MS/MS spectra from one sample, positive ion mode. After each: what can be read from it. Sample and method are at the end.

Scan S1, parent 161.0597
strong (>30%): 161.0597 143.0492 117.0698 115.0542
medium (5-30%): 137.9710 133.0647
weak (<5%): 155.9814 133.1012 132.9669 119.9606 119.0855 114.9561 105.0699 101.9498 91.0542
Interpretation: C10H9O2+; most likely C10H8O2 as [M+H]+. No structure assigned. Observed at 10.1 min.
Peak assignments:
  91.0542 C7H7+ (C3H2O2 lost)
  105.0699 C8H9+ (C2O2 lost)
  115.0542 C9H7+ (CH2O2 lost)
  117.0698 C9H9+ (CO2 lost)
  133.0647 C9H9O+ (CO lost)
  143.0492 C10H7O+ (H2O lost)
  161.0597 C10H9O2+ (precursor)

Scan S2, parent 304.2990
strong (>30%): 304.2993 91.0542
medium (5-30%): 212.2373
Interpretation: [M]+ of C21H38N: Benzododecinium, CCCCCCCCCCCC[N+](C)(C)Cc1ccccc1, or an isomer much like it. Class: Benzene and substituted derivatives. Observed at 10.3 min.
Peak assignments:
  91.0542 C7H7+
  212.2373 C14H30N+ (C7H8 lost)
  304.2993 C21H38N+ (precursor)
Ranked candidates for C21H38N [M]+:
  Benzododecinium, CCCCCCCCCCCC[N+](C)(C)Cc1ccccc1: 97%
  other: 3%

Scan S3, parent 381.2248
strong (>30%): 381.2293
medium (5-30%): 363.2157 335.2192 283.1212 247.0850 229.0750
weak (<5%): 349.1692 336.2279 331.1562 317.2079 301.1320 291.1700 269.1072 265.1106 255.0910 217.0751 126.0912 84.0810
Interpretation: Neutral losses: H2O to 363.2157, CH2O2 to 335.2192. Low-mass fragments fit 126.0912 C7H12NO+, 84.0810 C5H10N+. No confident formula. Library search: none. Observed at 10.4 min.

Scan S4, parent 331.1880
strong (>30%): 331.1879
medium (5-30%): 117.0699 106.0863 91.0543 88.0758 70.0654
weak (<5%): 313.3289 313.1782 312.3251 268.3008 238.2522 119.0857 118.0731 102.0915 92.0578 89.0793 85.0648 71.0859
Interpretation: Neutral losses: H2O to 313.1782. Low-mass fragments fit 119.0857 C9H11+, 117.0699 C9H9+, 106.0863 C4H12NO2+, 102.0915 C5H12NO+, 91.0543 C7H7+, 88.0758 C4H10NO+, 85.0648 C5H9O+, 71.0859 C5H11+, 70.0654 C4H8N+. No confident formula. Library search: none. Observed at 10.5 min.

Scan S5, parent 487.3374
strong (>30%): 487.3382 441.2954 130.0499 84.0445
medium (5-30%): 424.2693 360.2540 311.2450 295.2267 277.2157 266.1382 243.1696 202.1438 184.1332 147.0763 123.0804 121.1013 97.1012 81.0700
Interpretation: C25H47N2O7+; most likely C25H46N2O7 as [M+H]+. No structure assigned. Class: Carboxylic acids and derivatives. Observed at 10.1 min.
Peak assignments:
  81.0700 C6H9+
  84.0445 C4H6NO+
  97.1012 C7H13+
  121.1013 C9H13+
  123.0804 C8H11O+
  130.0499 C5H8NO3+
  147.0763 C5H11N2O3+
  184.1332 C10H18NO2+
  202.1438 C10H20NO3+
  243.1696 C12H23N2O3+
  266.1382 C14H20NO4+
  277.2157 C18H29O2+
  295.2267 C18H31O3+ (C7H16N2O4 lost)
  360.2540 C22H34NO3+ (C3H13NO4 lost)
  424.2693 C23H38NO6+ (C2H9NO lost)
  441.2954 C23H41N2O6+ (C2H6O lost)
  487.3382 C25H47N2O7+ (precursor)

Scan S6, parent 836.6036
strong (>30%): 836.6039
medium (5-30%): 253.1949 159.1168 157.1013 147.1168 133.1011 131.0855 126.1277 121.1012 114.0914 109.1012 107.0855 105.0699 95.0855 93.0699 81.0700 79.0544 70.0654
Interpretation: Low-mass fragments fit 159.1168 C12H15+, 157.1013 C12H13+, 147.1168 C11H15+, 133.1011 C10H13+, 131.0855 C10H11+, 126.1277 C8H16N+, 121.1012 C9H13+, 114.0914 C6H12NO+, 109.1012 C8H13+, 107.0855 C8H11+, 105.0699 C8H9+, 95.0855 C7H11+, 93.0699 C7H9+, 81.0700 C6H9+, 79.0544 C6H7+, 70.0654 C4H8N+. No confident formula. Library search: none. Observed at 10.2 min.

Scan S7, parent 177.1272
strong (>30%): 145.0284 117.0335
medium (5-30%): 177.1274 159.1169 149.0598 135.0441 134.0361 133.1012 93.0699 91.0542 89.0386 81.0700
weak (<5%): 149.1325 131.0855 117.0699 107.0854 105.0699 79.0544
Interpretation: The ion is C12H17O+. Some main peaks are unassigned, so the spectrum may be mixed. Observed at 10.4 min.

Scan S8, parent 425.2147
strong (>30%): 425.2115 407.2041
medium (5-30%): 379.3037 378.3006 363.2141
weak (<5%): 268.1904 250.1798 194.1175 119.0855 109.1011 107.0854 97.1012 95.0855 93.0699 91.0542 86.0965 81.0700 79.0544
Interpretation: Neutral losses: H2O to 407.2041. Tentative formulas, best first: C17H33N2O10+ (80% of fragment height). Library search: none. Observed at 10.2 min.

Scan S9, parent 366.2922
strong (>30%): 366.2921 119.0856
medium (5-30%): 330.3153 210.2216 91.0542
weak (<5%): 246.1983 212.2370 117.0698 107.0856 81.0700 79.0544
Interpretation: Best ion formula, uncertain: C23H41ClN+. Observed at 10.4 min.
Peak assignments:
  91.0542 C7H7+
  117.0698 C9H9+
  119.0856 C9H11+
  210.2216 C14H28N+ (C9H13Cl lost)
  246.1983 C14H29ClN+ (C9H12 lost)
  330.3153 C23H40N+ (HCl lost)
  366.2921 C23H41ClN+ (precursor)

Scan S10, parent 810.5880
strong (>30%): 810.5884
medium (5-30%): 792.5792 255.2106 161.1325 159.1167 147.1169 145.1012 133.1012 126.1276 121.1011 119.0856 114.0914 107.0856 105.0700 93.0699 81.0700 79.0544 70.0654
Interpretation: Neutral losses: H2O to 792.5792. Low-mass fragments fit 161.1325 C12H17+, 159.1167 C12H15+, 147.1169 C11H15+, 145.1012 C11H13+, 133.1012 C10H13+, 126.1276 C8H16N+, 121.1011 C9H13+, 119.0856 C9H11+, 114.0914 C6H12NO+, 107.0856 C8H11+, 105.0700 C8H9+, 93.0699 C7H9+, 81.0700 C6H9+, 79.0544 C6H7+, 70.0654 C4H8N+. No confident formula. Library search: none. Observed at 10.0 min.

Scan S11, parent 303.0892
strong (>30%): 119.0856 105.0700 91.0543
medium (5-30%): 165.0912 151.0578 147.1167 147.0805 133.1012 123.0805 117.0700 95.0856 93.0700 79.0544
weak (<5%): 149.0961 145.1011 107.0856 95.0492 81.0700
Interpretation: Tentative formulas, best first: C13H19O6S+ (100% of fragment height); C16H16ClN2O2+ (96% of fragment height). The first would be C13H18O6S as [M+H]+. Assuming C13H19O6S+: fragments: 165.0912 C10H13O2+, 151.0578 C9H11S+, 147.1167 C11H15+, 147.0805 C10H11O+, 145.1011 C11H13+, 133.1012 C10H13+, 123.0805 C8H11O+, 119.0856 C9H11+, 117.0700 C9H9+, 107.0856 C8H11+, 105.0700 C8H9+, 95.0856 C7H11+, 95.0492 C6H7O+, 93.0700 C7H9+, 91.0543 C7H7+, 79.0544 C6H7+. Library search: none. Observed at 10.5 min.

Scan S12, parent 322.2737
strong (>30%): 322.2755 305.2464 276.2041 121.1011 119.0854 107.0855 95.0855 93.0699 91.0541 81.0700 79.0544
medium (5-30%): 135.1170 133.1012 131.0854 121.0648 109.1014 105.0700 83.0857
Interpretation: The ion is C20H36NO2+. A better scan would help confirm this. Observed at 10.1 min.
Peak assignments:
  79.0544 C6H7+
  81.0700 C6H9+
  83.0857 C6H11+
  91.0541 C7H7+
  93.0699 C7H9+
  95.0855 C7H11+
  105.0700 C8H9+
  107.0855 C8H11+
  109.1014 C8H13+
  119.0854 C9H11+
  121.0648 C8H9O+
  121.1011 C9H13+
  131.0854 C10H11+ (C10H25NO2 lost)
  133.1012 C10H13+ (C10H23NO2 lost)
  135.1170 C10H15+ (C10H21NO2 lost)
  305.2464 C20H33O2+ (NH3 lost)
  322.2755 C20H36NO2+ (precursor)

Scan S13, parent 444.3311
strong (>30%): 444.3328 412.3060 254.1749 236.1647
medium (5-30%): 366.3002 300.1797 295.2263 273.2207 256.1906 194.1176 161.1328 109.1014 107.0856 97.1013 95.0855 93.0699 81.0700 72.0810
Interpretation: C24H46NO6+; most likely C24H45NO6 as [M+H]+. No structure assigned. Observed at 10.3 min.
Peak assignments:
  72.0810 C4H10N+
  81.0700 C6H9+
  93.0699 C7H9+
  95.0855 C7H11+
  97.1013 C7H13+
  107.0856 C8H11+
  109.1014 C8H13+
  161.1328 C12H17+
  194.1176 C11H16NO2+
  236.1647 C14H22NO2+
  254.1749 C14H24NO3+ (C10H22O3 lost)
  256.1906 C14H26NO3+ (C10H20O3 lost)
  295.2263 C18H31O3+ (C6H15NO3 lost)
  300.1797 C15H26NO5+ (C9H20O lost)
  366.3002 C22H40NO3+ (C2H6O3 lost)
  412.3060 C23H42NO5+ (CH4O lost)
  444.3328 C24H46NO6+ (precursor)

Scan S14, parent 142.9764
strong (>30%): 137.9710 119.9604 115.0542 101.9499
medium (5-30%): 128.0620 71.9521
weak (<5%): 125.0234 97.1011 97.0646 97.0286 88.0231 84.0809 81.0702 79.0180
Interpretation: Likely inorganic or metal-containing ion. Observed at 10.0 min.

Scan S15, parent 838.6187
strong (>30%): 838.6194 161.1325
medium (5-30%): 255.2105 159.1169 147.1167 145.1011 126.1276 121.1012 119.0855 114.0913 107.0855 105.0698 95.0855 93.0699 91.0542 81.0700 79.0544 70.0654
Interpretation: Low-mass fragments fit 161.1325 C12H17+, 159.1169 C12H15+, 147.1167 C11H15+, 145.1011 C11H13+, 126.1276 C8H16N+, 121.1012 C9H13+, 119.0855 C9H11+, 114.0913 C6H12NO+, 107.0855 C8H11+, 105.0698 C8H9+, 95.0855 C7H11+, 93.0699 C7H9+, 91.0542 C7H7+, 81.0700 C6H9+, 79.0544 C6H7+, 70.0654 C4H8N+. No confident formula. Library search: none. Observed at 10.2 min.

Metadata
Sample origin: Solanum lycopersicum
Instrument: Q Exactive
Run details: time: 48h; method: Scherzo column, positive ESI, Q Exactive; material: Seedling; extract: methanol-water (1:1)
Data set: Tomato Endophyte Positive Mode
